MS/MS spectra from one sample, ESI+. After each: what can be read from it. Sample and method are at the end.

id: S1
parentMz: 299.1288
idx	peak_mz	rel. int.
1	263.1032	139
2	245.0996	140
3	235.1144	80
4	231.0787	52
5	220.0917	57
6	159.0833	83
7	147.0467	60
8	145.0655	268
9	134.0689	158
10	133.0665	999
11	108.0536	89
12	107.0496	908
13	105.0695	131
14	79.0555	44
Tentative composition C18H19O4+. Another ion of the same compound would help confirm this. Observed at 227 s.

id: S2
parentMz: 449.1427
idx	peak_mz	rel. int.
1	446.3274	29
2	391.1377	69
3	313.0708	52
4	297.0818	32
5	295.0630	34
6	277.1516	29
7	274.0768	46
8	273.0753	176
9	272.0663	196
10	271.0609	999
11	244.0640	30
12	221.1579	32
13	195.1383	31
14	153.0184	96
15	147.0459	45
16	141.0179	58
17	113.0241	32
Tentative composition C20H26NaO10+. Another ion of the same compound would help confirm this. Observed at 214 s.

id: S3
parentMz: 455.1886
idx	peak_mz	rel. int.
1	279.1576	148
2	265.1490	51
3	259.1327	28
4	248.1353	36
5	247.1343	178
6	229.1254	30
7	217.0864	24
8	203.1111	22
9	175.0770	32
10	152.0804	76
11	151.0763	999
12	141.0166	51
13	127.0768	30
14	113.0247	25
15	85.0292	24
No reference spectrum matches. No confident formula. By mass alone: 151.0763 C9H11O2+. Observed at 225 s.

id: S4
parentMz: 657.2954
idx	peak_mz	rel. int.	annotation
1	657.2957	175	precursor
2	483.2547	49
3	482.2729	277
4	481.2615	999	C20H42NaO11+ (loss of C6H8O6)
Ion C26H50NaO17+, likely [M+Na]+ of C26H50O17; structure open. A better scan would help confirm this. Confidence 0.76. Observed at 181 s.
Candidates for C26H50O17 [M+Na]+, with the chance of each: O=C(O)C1OC(OCCOCCOCCOCCOCCOCCOCCOCCOCCOCCO)C(O)C(O)C1O (in silico) 0.11; something else 0.89

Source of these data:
Sample origin: Homo sapiens
MS platform: maXis
Sample: material: urine; treatment: before probiotic supplement; clinical group: pregnant; method: C18 RP-UHPLC, positive, Bruker maXis Impact
Project: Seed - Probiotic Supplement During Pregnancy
